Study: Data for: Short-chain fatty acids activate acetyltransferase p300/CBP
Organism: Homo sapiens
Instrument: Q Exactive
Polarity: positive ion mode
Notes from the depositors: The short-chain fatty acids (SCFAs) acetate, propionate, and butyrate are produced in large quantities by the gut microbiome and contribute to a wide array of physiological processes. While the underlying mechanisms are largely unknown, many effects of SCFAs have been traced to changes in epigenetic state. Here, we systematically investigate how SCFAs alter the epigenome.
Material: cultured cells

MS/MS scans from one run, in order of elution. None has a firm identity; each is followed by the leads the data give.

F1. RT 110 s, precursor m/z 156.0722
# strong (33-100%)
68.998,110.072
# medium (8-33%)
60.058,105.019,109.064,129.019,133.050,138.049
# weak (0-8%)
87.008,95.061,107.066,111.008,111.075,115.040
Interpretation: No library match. No formula scored well. By mass alone: 95.061 C5H7N2+.

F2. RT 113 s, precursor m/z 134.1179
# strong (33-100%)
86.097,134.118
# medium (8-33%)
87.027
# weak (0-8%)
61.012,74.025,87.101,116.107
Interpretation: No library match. Tentative formulas, best first: C6H16NO2+ (score 0.78, explains 50%). Assuming C6H16NO2+: assigned ions: 116.107 C6H14NO+, 86.097 C5H12N+.

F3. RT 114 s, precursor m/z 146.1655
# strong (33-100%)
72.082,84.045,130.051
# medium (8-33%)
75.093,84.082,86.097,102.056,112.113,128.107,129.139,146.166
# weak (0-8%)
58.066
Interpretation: Main product ions: 129.139 C7H17N2+, 86.097 C5H12N+, 75.093 C3H11N2+, 72.082 C4H10N+. Best structure, with high confidence: spermidine, NCCCCNCCCN (C7H19N3, [M+H]+). Much of the strong signal is not assigned to this ion.

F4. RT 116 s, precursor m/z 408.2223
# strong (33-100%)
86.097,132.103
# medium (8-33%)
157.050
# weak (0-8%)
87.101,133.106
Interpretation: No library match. Tentative formulas, best first: C18H34NO9+ (score 0.62, explains 85%); C22H34NO4S+ (score 0.10, explains 92%). By mass alone: 86.097 C5H12N+. Possible markers: 86.097 (leucine or isoleucine immonium).

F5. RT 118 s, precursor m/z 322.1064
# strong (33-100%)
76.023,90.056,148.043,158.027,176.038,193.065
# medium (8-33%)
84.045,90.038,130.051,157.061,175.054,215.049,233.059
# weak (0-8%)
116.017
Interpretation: Peaks explained: 193.065 C6H13N2O3S+, 176.038 C6H10NO3S+, 158.027 C6H8NO2S+, 76.023 C2H6NS+. Tentatively homoglutathione, NC(CCC(=O)NC(CS)C(=O)NCCC(=O)O)C(=O)O (C11H19N3O6S, [M+H]+).
Possible structures for C11H19N3O6S [M+H]+ (probability): homoglutathione, NC(CCC(=O)NC(CS)C(=O)NCCC(=O)O)C(=O)O 0.51; something else 0.49

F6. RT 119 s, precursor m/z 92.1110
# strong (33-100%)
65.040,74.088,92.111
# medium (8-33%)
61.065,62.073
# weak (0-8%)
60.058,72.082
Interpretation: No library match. No formula scored well.

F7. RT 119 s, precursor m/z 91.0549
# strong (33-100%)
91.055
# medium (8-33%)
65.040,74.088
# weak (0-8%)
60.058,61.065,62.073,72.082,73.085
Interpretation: Ion formula probably C7H7+. Possibly formed in the source.

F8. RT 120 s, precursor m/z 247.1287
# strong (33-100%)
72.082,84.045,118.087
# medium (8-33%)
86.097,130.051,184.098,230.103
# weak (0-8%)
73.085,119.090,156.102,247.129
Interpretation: Fragment formulas: 118.087 C5H12NO2+, 84.045 C4H6NO+, 72.082 C4H10N+. Likely gamma-glutamylvaline, CC(C)C(NC(=O)CCC(N)C(=O)O)C(=O)O (C10H18N2O5, [M+H]+).
Possible structures for C10H18N2O5 [M+H]+ (probability): gamma-glutamylvaline, CC(C)C(NC(=O)CCC(N)C(=O)O)C(=O)O 0.71; 2-amino-5-[[(1S)-1-carboxybutyl]amino]-5-oxopentanoic acid, CCCC(NC(=O)CCC(N)C(=O)O)C(=O)O 0.04; something else 0.25

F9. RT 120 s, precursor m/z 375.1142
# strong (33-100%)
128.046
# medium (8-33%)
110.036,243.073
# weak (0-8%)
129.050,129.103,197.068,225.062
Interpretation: Fragment formulas: 129.103 C6H13N2O+, 128.046 C4H6N3O2+, 110.036 C4H4N3O+. Likely Nc1c(C(=O)NC(CC(=O)O)C(=O)O)ncn1C1OC(CO)C(O)C1O (C13H18N4O9, [M+H]+). Likely class: Purine nucleosides.
Possible structures for C13H18N4O9 [M+H]+ (probability): Nc1c(C(=O)NC(CC(=O)O)C(=O)O)ncn1C1OC(CO)C(O)C1O 0.73; something else 0.27

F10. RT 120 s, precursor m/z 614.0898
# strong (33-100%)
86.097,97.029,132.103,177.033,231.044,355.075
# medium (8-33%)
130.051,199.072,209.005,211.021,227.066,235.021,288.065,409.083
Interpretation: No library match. No formula scored well. By mass alone: 130.051 C5H8NO3+, 86.097 C5H12N+. Possible markers: 86.097 (leucine or isoleucine immonium).

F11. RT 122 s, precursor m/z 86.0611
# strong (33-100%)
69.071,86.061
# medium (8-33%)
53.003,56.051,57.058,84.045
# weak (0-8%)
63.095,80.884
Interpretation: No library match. No formula scored well. By mass alone: 84.045 C4H6NO+, 56.051 C3H6N+. Possible markers: 84.045 (glutamate or glutamine fragment).

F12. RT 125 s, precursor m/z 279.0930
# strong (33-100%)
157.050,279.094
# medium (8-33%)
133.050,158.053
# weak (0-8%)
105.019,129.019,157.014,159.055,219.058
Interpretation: Ion formula probably C18H16OP+. Much of the strong signal is not assigned to this ion.

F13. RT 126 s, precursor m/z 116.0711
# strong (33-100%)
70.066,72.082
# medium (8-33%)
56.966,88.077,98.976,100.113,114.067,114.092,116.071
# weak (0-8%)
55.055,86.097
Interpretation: Assigned ions: 88.077 C4H10NO+, 72.082 C4H10N+, 70.066 C4H8N+, 55.055 C4H7+. [M+H]+ of C5H9NO2; a weak lead is Proline, O=C(O)C1CCCN1 or something close to it. Likely class: Carboxylic acids and derivatives.
Possible structures for C5H9NO2 [M+H]+ (probability): Proline, O=C(O)C1CCCN1 0.47; something else 0.53

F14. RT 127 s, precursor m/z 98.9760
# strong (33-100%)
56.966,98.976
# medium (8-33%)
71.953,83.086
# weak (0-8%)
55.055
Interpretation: Reads as inorganic or metal-containing ion.

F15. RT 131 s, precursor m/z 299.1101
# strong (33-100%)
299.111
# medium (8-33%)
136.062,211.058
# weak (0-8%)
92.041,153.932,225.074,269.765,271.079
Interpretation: Fragments: 271.079 C10H16NaO7+, 225.074 C9H14NaO5+, 211.058 C8H12NaO5+. The ion is C12H20NaO7+.

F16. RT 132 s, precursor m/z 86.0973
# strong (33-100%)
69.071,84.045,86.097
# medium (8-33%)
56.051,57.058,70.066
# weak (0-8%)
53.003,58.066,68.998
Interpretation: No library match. No formula scored well. Precursor loses NH3 to 69.071. By mass alone: 70.066 C4H8N+, 69.071 C5H9+, 56.051 C3H6N+.

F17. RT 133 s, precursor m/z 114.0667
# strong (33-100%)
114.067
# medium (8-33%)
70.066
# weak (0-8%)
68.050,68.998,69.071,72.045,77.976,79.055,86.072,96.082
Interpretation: The ion is C4H8N3O+.

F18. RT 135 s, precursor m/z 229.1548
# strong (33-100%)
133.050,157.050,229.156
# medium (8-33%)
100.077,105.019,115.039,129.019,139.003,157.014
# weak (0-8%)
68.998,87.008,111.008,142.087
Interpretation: Ion formula probably C11H21N2O3+. The call may need more than this one scan. Much of the strong signal is not assigned to this ion.

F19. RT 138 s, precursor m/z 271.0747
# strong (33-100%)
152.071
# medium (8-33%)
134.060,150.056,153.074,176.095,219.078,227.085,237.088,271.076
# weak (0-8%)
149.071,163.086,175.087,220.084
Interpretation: Fragment formulas: 227.085 C10H15N2O2S+, 219.078 C11H11N2O3+, 152.071 C8H10NO2+, 150.056 C8H8NO2+. Tentatively Cc1ncc(CO)c(C2NC(C(=O)O)CS2)c1O (C11H14N2O4S, [M+H]+).
Possible structures for C11H14N2O4S [M+H]+ (probability): Cc1ncc(CO)c(C2NC(C(=O)O)CS2)c1O 0.54; Cc1ncc(CO)c(C=NC(CS)C(=O)O)c1O (in silico) 0.07; something else 0.39

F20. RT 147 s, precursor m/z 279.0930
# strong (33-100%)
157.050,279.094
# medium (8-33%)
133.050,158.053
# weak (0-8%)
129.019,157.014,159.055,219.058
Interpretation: Ion formula probably C18H16OP+. Much of the strong signal is not assigned to this ion.

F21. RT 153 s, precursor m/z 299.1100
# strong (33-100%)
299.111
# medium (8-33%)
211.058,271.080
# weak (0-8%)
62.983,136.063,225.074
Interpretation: Fragments: 271.080 C10H16NaO7+, 211.058 C8H12NaO5+. Likely Triethyl citrate, CCOC(=O)CC(O)(CC(=O)OCC)C(=O)OCC (C12H20O7, [M+Na]+). Likely class: Carboxylic acids and derivatives.
Possible structures for C12H20O7 [M+Na]+ (probability): Triethyl citrate, CCOC(=O)CC(O)(CC(=O)OCC)C(=O)OCC 0.73; something else 0.27

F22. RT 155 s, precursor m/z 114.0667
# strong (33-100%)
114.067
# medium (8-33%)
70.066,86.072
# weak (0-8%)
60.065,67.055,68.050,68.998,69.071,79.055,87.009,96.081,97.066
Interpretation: Ion C4H8N3O+, likely [M+H]+ of C4H7N3O; structure open.

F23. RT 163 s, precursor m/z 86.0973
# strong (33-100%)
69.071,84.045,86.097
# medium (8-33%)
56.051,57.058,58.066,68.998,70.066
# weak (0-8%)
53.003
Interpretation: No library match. No formula scored well. Precursor loses NH3 to 69.071. By mass alone: 70.066 C4H8N+, 69.071 C5H9+, 56.051 C3H6N+. Possible markers: 70.066 (proline immonium).

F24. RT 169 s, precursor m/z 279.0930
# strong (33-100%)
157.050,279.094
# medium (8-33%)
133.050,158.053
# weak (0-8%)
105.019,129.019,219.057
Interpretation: Ion formula probably C18H16OP+. Much of the strong signal is not assigned to this ion.

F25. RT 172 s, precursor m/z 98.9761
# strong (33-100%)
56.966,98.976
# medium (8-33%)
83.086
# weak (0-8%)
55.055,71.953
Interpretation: Reads as inorganic or metal-containing ion.

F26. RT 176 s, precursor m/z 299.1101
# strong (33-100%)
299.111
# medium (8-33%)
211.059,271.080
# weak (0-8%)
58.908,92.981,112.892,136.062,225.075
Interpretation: Fragment formulas: 271.080 C10H16NaO7+, 225.075 C9H14NaO5+, 211.059 C8H12NaO5+. Likely Triethyl citrate, CCOC(=O)CC(O)(CC(=O)OCC)C(=O)OCC (C12H20O7, [M+Na]+).
Possible structures for C12H20O7 [M+Na]+ (probability): Triethyl citrate, CCOC(=O)CC(O)(CC(=O)OCC)C(=O)OCC 0.72; something else 0.28

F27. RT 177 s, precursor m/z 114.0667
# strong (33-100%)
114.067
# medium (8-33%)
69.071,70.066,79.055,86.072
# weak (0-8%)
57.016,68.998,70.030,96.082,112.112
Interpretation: Fragment formulas: 86.072 C3H8N3+, 70.030 C3H4NO+. Ion C4H8N3O+, likely [M+H]+ of C4H7N3O; structure open.

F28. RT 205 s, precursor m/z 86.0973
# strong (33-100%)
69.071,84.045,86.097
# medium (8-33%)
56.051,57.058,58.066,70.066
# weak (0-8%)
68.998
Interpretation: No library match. No formula scored well. Precursor loses NH3 to 69.071. By mass alone: 70.066 C4H8N+, 69.071 C5H9+, 56.051 C3H6N+. Possible markers: 70.066 (proline immonium).

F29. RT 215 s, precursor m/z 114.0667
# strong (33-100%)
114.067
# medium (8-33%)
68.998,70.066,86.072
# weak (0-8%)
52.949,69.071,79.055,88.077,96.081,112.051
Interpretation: Ion C4H8N3O+, likely [M+H]+ of C4H7N3O; structure open.
